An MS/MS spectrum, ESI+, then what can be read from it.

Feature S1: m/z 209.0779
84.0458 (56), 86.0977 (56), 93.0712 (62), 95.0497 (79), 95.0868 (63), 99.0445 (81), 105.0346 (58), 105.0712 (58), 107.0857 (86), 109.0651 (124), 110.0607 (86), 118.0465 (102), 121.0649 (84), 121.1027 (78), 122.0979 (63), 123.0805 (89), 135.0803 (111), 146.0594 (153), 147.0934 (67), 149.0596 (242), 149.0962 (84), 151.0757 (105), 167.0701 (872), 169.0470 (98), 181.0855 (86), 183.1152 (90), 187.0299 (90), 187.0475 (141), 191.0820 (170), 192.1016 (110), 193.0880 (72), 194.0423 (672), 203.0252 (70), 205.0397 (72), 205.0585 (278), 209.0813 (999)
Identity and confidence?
Best ion formula, uncertain: C11H13O4+. Elutes at 0.9 min.

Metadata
Organism: Homo sapiens
Instrument: Q Exactive
Preparation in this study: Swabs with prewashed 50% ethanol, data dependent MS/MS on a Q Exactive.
Material: skin or object surface swab
Extract: 50% ethanol swab
Data set: MS Group 4 Person 4.1 through 4.4
